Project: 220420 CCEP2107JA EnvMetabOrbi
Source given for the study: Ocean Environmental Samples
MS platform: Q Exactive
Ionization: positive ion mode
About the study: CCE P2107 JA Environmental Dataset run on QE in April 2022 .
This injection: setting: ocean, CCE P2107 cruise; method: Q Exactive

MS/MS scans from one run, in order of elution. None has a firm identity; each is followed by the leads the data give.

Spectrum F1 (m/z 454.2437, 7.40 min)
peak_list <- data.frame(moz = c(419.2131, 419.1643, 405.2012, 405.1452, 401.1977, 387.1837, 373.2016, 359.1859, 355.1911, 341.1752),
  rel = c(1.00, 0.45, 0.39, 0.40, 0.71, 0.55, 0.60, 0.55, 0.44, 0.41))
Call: Ion formula C23H36NO8+; adduct and structure open. Confidence 1.00.
Peak formulas, by exact mass: m/z 341.1752 C21H25O4+ | m/z 355.1911 C22H27O4+ (CH9NO4 lost) | m/z 359.1859 C21H27O5+ (C2H9NO3 lost) | m/z 373.2016 C22H29O5+ (CH7NO3 lost)

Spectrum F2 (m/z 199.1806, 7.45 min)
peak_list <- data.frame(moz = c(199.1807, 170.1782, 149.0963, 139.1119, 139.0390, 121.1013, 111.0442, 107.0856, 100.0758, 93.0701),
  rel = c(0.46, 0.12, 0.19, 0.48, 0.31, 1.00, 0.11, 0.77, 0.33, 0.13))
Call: Ion C11H23N2O+, likely [M+H]+ of C11H22N2O; structure open. Confidence 0.85.
Peak formulas, by exact mass: m/z 93.0701 C7H9+ | m/z 100.0758 C5H10NO+ (C6H13N lost) | m/z 107.0856 C8H11+ (C3H12N2O lost) | m/z 121.1013 C9H13+ (C2H10N2O lost) | m/z 139.1119 C9H15O+ (C2H8N2 lost) | m/z 199.1807 C11H23N2O+ (precursor)

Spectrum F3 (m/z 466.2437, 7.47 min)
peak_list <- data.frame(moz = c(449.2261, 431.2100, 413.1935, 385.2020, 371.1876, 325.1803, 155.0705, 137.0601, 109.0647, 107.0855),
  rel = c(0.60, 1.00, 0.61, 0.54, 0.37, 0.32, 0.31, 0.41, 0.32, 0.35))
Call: Ion C24H36NO8+, likely [M+NH4]+ of C24H32O8; structure open. Confidence 0.94.
Peak formulas, by exact mass: m/z 107.0855 C8H11+ | m/z 109.0647 C7H9O+ | m/z 137.0601 C8H9O2+ | m/z 155.0705 C8H11O3+ | m/z 325.1803 C21H25O3+ | m/z 385.2020 C23H29O5+ (CH7NO3 lost)

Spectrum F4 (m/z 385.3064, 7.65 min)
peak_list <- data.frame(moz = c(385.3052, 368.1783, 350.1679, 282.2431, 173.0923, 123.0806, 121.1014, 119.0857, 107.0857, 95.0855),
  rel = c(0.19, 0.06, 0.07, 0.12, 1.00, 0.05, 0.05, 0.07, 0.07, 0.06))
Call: Ranked ion formulas (unconfirmed): C21H41N2O4+ (score 0.55, explains 79%). If right, neutral C21H40N2O4, [M+H]+. If C21H41N2O4+: main product ions: 282.2431 C17H32NO2+, 173.0923 C7H13N2O3+, 123.0806 C8H11O+, 121.1014 C9H13+, 119.0857 C9H11+, 107.0857 C8H11+, 95.0855 C7H11+. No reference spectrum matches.

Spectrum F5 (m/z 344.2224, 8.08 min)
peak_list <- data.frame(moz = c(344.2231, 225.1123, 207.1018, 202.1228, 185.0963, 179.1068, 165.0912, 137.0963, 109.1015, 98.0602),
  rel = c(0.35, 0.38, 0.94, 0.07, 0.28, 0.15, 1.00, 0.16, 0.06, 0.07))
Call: Ion formula probably C21H30NO3+. Confidence 0.86.
Peak formulas, by exact mass: m/z 98.0602 C5H8NO+ | m/z 109.1015 C8H13+ | m/z 137.0963 C9H13O+ | m/z 165.0912 C10H13O2+ | m/z 179.1068 C11H15O2+ | m/z 185.0963 C13H13O+ | m/z 202.1228 C13H16NO+ | m/z 207.1018 C12H15O3+ | m/z 344.2231 C21H30NO3+ (precursor)

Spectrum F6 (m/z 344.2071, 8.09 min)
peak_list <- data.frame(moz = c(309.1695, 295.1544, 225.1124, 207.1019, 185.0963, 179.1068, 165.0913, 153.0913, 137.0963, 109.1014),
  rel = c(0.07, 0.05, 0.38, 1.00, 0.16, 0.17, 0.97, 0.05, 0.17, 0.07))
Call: Ion formula C17H30NO6+; adduct and structure open. Likely class: Prenol lipids. Confidence 1.00.
Peak formulas, by exact mass: m/z 109.1014 C8H13+ | m/z 137.0963 C9H13O+ | m/z 153.0913 C9H13O2+ | m/z 165.0913 C10H13O2+ | m/z 179.1068 C11H15O2+ | m/z 185.0963 C13H13O+ | m/z 225.1124 C12H17O4+ | m/z 295.1544 C16H23O5+ (CH7NO lost) | m/z 309.1695 C17H25O5+ (H2O + NH3 lost)

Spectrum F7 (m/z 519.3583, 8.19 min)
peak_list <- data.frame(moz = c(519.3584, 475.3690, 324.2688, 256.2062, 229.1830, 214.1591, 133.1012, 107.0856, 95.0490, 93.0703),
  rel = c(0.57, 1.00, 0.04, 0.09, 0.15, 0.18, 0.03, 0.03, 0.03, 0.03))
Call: Ion formula probably C33H47N2O3+. Confidence 0.86.
Peak formulas, by exact mass: m/z 214.1591 C15H20N+ | m/z 229.1830 C16H23N+• | m/z 256.2062 C18H26N+ | m/z 475.3690 C32H47N2O+ (CO2 lost) | m/z 519.3584 C33H47N2O3+ (precursor)

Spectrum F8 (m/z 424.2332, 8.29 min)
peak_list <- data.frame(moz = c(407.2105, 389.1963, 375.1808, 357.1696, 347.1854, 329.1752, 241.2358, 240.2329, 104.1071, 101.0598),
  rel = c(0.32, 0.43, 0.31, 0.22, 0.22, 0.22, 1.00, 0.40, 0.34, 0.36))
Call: Ion formula C22H34NO7+; adduct and structure open. Likely class: Prenol lipids. Confidence 0.99.
Peak formulas, by exact mass: m/z 101.0598 C5H9O2+ | m/z 240.2329 C15H30NO+ | m/z 329.1752 C20H25O4+ (C2H9NO3 lost) | m/z 347.1854 C20H27O5+ (C2H7NO2 lost) | m/z 357.1696 C21H25O5+ (CH9NO2 lost) | m/z 375.1808 C21H27O6+ (CH7NO lost) | m/z 389.1963 C22H29O6+ (H2O + NH3 lost)

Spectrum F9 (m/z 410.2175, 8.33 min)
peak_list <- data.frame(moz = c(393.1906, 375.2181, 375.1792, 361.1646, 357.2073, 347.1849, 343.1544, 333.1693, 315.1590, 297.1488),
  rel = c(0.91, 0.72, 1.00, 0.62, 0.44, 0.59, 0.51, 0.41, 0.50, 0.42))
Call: Ion C21H32NO7+, likely [M+NH4]+ of C21H28O7; structure open. Confidence 0.96.
Peak formulas, by exact mass: m/z 297.1488 C19H21O3+ | m/z 315.1590 C19H23O4+ (C2H9NO3 lost) | m/z 333.1693 C19H25O5+ (C2H7NO2 lost) | m/z 343.1544 C20H23O5+ (CH9NO2 lost) | m/z 347.1849 C20H27O5+ (CH5NO2 lost) | m/z 361.1646 C20H25O6+ (CH7NO lost) | m/z 393.1906 C21H29O7+ (NH3 lost)

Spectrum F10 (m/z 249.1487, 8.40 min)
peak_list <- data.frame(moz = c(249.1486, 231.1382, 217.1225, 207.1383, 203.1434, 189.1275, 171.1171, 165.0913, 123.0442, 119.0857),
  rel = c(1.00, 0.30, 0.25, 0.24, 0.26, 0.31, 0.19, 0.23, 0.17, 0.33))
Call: Ion formula C15H21O3+; adduct and structure open. A better scan would help confirm this. Confidence 0.98.
Peak formulas, by exact mass: m/z 119.0857 C9H11+ | m/z 123.0442 C7H7O2+ | m/z 165.0913 C10H13O2+ (C5H8O lost) | m/z 171.1171 C13H15+ (C2H6O3 lost) | m/z 189.1275 C13H17O+ (C2H4O2 lost) | m/z 203.1434 C14H19O+ (CH2O2 lost) | m/z 207.1383 C13H19O2+ (C2H2O lost) | m/z 217.1225 C14H17O2+ (CH4O lost) | m/z 231.1382 C15H19O2+ (H2O lost) | m/z 249.1486 C15H21O3+ (precursor)

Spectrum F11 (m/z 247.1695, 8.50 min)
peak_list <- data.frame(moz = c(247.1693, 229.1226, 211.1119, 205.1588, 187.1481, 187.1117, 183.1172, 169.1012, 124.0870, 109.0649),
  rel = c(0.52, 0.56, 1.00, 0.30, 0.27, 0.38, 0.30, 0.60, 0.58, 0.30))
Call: Ion formula C16H23O2+; adduct and structure open. Confidence 0.91.
Peak formulas, by exact mass: m/z 109.0649 C7H9O+ | m/z 169.1012 C13H13+ (C3H10O2 lost) | m/z 183.1172 C14H15+ (C2H8O2 lost) | m/z 187.1117 C13H15O+ (C3H8O lost) | m/z 187.1481 C14H19+ (C2H4O2 lost) | m/z 205.1588 C14H21O+ (C2H2O lost) | m/z 247.1693 C16H23O2+ (precursor)

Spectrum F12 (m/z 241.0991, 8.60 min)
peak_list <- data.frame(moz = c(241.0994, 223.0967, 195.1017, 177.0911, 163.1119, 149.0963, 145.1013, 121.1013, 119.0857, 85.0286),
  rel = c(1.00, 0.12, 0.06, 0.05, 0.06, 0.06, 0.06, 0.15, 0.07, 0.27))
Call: Small ions: 163.1119 C11H15O+, 149.0963 C10H13O+, 145.1013 C11H13+, 121.1013 C9H13+, 119.0857 C9H11+, 85.0286 C4H5O2+. Formula: undetermined. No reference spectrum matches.

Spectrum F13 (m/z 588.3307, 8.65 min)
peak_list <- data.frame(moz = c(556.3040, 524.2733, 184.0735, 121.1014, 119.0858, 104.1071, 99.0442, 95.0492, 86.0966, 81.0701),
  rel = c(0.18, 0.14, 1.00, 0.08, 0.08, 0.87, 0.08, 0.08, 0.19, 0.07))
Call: Ion formula probably C29H51NO9P+. Confidence 0.87.
Peak formulas, by exact mass: m/z 81.0701 C6H9+ | m/z 86.0966 C5H12N+ | m/z 95.0492 C6H7O+ | m/z 99.0442 C5H7O2+ | m/z 104.1071 C5H14NO+ | m/z 119.0858 C9H11+ | m/z 121.1014 C9H13+ | m/z 184.0735 C5H15NO4P+ | m/z 556.3040 C28H47NO8P+ (CH4O lost)

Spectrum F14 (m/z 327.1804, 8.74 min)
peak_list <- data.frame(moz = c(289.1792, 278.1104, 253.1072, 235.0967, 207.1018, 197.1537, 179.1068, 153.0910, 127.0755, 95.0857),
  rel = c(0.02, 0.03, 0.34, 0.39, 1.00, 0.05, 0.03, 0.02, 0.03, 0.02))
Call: Ion C17H27O6+, likely [M+H]+ of C17H26O6; structure open. Confidence 0.85.
Peak formulas, by exact mass: m/z 197.1537 C12H21O2+ | m/z 207.1018 C12H15O3+ | m/z 253.1072 C13H17O5+ (C4H10O lost)

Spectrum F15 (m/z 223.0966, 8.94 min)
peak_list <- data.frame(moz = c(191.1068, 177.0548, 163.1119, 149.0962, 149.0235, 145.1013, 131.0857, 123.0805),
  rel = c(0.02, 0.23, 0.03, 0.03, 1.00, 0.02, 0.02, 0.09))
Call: [M+H]+ of C12H14O4; a weak lead is Diethyl phthalate, CCOC(=O)c1ccccc1C(=O)OCC or something close to it. Confidence 0.59.
Peak formulas, by exact mass: m/z 123.0805 C8H11O+ | m/z 149.0235 C8H5O3+ (C4H10O lost) | m/z 177.0548 C10H9O3+ (C2H6O lost)
Possible structures for C12H14O4 [M+H]+ (probability): Diethyl phthalate, CCOC(=O)c1ccccc1C(=O)OCC (0.45) | something else (0.55)

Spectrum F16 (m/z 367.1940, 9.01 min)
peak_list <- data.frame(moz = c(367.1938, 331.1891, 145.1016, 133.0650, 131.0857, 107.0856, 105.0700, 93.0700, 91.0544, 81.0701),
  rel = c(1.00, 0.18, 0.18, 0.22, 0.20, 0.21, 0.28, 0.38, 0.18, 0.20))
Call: Ranked ion formulas (unconfirmed): C20H31O4S+ (score 0.63, explains 91%); C23H28ClN2+ (score 0.26, explains 86%). If C20H31O4S+: main product ions: 145.1016 C11H13+, 133.0650 C9H9O+, 131.0857 C10H11+, 107.0856 C8H11+, 105.0700 C8H9+, 93.0700 C7H9+, 91.0544 C7H7+, 81.0701 C6H9+. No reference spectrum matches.

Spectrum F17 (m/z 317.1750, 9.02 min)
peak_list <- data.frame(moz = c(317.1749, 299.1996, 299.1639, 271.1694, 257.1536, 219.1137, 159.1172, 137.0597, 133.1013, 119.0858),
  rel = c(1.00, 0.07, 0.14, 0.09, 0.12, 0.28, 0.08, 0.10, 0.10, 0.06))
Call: Ion formula C19H25O4+; adduct and structure open. Confidence 1.00.
Peak formulas, by exact mass: m/z 119.0858 C9H11+ | m/z 133.1013 C10H13+ | m/z 137.0597 C8H9O2+ | m/z 159.1172 C12H15+ | m/z 257.1536 C17H21O2+ (C2H4O2 lost) | m/z 271.1694 C18H23O2+ (CH2O2 lost) | m/z 299.1639 C19H23O3+ (H2O lost) | m/z 317.1749 C19H25O4+ (precursor)

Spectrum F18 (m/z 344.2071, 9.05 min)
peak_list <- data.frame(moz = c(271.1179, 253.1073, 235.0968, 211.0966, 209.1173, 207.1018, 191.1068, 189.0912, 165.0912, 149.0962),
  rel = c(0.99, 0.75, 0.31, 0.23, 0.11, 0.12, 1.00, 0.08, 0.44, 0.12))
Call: Ion C17H30NO6+, likely [M+NH4]+ of C17H26O6; structure open. Some main peaks are unassigned, so the spectrum may be mixed.

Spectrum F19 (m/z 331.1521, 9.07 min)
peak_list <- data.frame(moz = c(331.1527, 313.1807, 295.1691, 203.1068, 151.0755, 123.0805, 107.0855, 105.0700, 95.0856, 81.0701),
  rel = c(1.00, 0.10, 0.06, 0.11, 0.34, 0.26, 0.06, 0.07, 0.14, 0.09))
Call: Ion C17H24NaO5+, likely [M+Na]+ of C17H24O5; structure open. Confidence 0.88.
Peak formulas, by exact mass: m/z 81.0701 C6H9+ | m/z 95.0856 C7H11+ | m/z 105.0700 C8H9+ | m/z 107.0855 C8H11+ | m/z 123.0805 C8H11O+ | m/z 151.0755 C9H11O2+ | m/z 203.1068 C13H15O2+ | m/z 331.1527 C17H24NaO5+ (precursor)

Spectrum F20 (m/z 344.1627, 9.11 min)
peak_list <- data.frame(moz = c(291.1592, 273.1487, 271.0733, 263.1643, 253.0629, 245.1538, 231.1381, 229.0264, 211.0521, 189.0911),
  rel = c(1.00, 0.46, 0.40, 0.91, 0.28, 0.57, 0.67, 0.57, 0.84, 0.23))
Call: Formula: undetermined. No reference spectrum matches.

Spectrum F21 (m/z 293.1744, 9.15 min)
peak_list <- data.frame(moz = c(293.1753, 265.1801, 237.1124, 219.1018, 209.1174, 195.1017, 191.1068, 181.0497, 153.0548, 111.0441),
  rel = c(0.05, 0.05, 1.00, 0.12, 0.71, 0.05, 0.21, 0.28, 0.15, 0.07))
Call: Ion C17H25O4+, likely [M+H]+ of C17H24O4; structure open. Confidence 0.84.
Peak formulas, by exact mass: m/z 111.0441 C6H7O2+ | m/z 153.0548 C8H9O3+ | m/z 181.0497 C9H9O4+ | m/z 191.1068 C12H15O2+ | m/z 195.1017 C11H15O3+ (C6H10O lost) | m/z 209.1174 C12H17O3+ (C5H8O lost) | m/z 219.1018 C13H15O3+ (C4H10O lost) | m/z 237.1124 C13H17O4+ (C4H8 lost) | m/z 265.1801 C16H25O3+ (CO lost) | m/z 293.1753 C17H25O4+ (precursor)

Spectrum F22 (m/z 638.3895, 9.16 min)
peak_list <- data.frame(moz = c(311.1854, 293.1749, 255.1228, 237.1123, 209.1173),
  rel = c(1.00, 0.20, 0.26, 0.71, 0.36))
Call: Ion formula probably C34H56NO10+. Another ion of the same compound would help confirm this. Confidence 0.54.
Peak formulas, by exact mass: m/z 209.1173 C12H17O3+ | m/z 237.1123 C13H17O4+ | m/z 255.1228 C13H19O5+ | m/z 293.1749 C17H25O4+ | m/z 311.1854 C17H27O5+

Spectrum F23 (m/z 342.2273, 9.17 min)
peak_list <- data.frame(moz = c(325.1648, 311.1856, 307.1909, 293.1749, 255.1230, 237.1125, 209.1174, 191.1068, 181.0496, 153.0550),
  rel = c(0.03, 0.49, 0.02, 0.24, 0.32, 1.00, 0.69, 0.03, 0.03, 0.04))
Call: Ion C18H32NO5+, likely [M+NH4]+ of C18H28O5; structure open. Confidence 0.84.
Peak formulas, by exact mass: m/z 209.1174 C12H17O3+ | m/z 255.1230 C13H19O5+ (C5H13N lost) | m/z 293.1749 C17H25O4+ (CH7NO lost) | m/z 311.1856 C17H27O5+ (CH5N lost)

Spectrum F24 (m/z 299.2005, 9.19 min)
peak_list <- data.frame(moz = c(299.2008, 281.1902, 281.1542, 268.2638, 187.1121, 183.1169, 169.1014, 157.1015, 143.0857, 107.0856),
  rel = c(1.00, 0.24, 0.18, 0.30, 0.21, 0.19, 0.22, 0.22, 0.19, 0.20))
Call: Ion formula C20H27O2+; adduct and structure open. Confidence 1.00.
Peak formulas, by exact mass: m/z 107.0856 C8H11+ | m/z 143.0857 C11H11+ | m/z 157.1015 C12H13+ | m/z 169.1014 C13H13+ | m/z 183.1169 C14H15+ | m/z 187.1121 C13H15O+ | m/z 281.1902 C20H25O+ (H2O lost) | m/z 299.2008 C20H27O2+ (precursor)

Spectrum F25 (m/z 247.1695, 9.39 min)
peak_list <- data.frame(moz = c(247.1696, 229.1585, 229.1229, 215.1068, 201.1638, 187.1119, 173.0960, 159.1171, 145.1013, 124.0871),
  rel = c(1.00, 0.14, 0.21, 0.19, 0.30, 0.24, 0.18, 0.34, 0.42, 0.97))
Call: Ion formula C16H23O2+; adduct and structure open. Confidence 1.00.
Peak formulas, by exact mass: m/z 145.1013 C11H13+ | m/z 159.1171 C12H15+ (C4H8O2 lost) | m/z 173.0960 C12H13O+ (C4H10O lost) | m/z 187.1119 C13H15O+ (C3H8O lost) | m/z 201.1638 C15H21+ (CH2O2 lost) | m/z 229.1585 C16H21O+ (H2O lost) | m/z 247.1696 C16H23O2+ (precursor)

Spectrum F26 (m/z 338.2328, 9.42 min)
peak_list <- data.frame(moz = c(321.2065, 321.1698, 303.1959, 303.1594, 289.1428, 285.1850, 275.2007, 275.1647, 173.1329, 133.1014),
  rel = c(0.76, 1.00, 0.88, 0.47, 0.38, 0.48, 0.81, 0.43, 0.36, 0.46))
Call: Ion C19H32NO4+, likely [M+NH4]+ of C19H28O4; structure open. Confidence 0.97.
Peak formulas, by exact mass: m/z 133.1014 C10H13+ | m/z 173.1329 C13H17+ | m/z 275.1647 C17H23O3+ (C2H9NO lost) | m/z 275.2007 C18H27O2+ (CH5NO2 lost) | m/z 285.1850 C19H25O2+ (2 H2O + NH3 lost) | m/z 303.1959 C19H27O3+ (H2O + NH3 lost) | m/z 321.2065 C19H29O4+ (NH3 lost)

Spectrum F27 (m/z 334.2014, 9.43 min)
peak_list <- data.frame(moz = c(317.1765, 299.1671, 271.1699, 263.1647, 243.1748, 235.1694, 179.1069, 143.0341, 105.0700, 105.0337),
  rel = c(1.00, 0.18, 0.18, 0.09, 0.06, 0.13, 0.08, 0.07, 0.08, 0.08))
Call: Ion C19H28NO4+, likely [M+NH4]+ of C19H24O4; structure open.

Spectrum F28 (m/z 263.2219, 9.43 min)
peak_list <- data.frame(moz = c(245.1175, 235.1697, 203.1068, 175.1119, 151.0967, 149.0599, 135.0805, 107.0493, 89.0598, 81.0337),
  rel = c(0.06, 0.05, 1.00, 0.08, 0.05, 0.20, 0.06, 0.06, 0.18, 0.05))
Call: Ion formula C14H31O4+; adduct and structure open. A better scan would help confirm this. Some main peaks are unassigned, so the spectrum may be mixed.

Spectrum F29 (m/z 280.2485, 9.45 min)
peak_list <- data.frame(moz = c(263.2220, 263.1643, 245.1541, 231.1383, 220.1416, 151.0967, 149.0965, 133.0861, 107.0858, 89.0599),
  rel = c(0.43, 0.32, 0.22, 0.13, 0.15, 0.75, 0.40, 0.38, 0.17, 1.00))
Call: Ion formula probably C14H34NO4+. Confidence 0.80.
Peak formulas, by exact mass: m/z 107.0858 C8H11+ | m/z 151.0967 C6H15O4+ | m/z 263.2220 C14H31O4+ (NH3 lost)

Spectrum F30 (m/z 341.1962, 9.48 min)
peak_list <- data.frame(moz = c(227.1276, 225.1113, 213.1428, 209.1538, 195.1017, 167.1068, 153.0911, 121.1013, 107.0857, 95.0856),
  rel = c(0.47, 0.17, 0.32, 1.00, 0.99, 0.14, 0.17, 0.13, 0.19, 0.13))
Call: Ion C18H29O6+, likely [M+H]+ of C18H28O6; structure open. Confidence 0.89.
Peak formulas, by exact mass: m/z 95.0856 C7H11+ | m/z 107.0857 C8H11+ | m/z 121.1013 C9H13+ | m/z 153.0911 C9H13O2+ | m/z 167.1068 C10H15O2+ | m/z 195.1017 C11H15O3+ | m/z 209.1538 C13H21O2+ | m/z 227.1276 C12H19O4+

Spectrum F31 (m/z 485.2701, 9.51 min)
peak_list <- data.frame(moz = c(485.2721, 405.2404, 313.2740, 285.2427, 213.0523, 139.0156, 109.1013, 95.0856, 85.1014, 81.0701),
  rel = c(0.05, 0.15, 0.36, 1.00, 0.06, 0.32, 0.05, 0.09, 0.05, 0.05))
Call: Small ions: 109.1013 C8H13+, 95.0856 C7H11+, 85.1014 C6H13+, 81.0701 C6H9+. Formula: undetermined. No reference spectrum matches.

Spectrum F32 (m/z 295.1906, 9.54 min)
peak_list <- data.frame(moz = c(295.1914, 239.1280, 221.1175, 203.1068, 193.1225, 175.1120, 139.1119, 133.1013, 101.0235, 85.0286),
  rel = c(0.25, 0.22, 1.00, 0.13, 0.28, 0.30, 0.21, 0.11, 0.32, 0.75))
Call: Ion C17H27O4+, likely [M+H]+ of C17H26O4; structure open. Confidence 0.87.
Peak formulas, by exact mass: m/z 85.0286 C4H5O2+ | m/z 101.0235 C4H5O3+ | m/z 133.1013 C10H13+ | m/z 139.1119 C9H15O+ | m/z 175.1120 C12H15O+ | m/z 193.1225 C12H17O2+ | m/z 221.1175 C13H17O3+ (C4H10O lost) | m/z 239.1280 C13H19O4+ (C4H8 lost) | m/z 295.1914 C17H27O4+ (precursor)

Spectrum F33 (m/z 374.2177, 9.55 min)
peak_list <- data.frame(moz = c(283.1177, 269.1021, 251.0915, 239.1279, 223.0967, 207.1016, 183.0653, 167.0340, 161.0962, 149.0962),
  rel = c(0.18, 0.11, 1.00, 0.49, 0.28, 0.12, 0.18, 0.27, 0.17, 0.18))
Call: Ion C18H32NO7+, likely [M+NH4]+ of C18H28O7; structure open. Some main peaks are unassigned, so the spectrum may be mixed.

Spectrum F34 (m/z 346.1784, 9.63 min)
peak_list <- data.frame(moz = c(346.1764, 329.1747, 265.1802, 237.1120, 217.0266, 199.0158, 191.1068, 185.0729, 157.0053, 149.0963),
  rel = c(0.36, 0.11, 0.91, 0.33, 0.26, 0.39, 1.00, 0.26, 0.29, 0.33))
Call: Small ions: 149.0963 C10H13O+. Formula: undetermined. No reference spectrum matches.
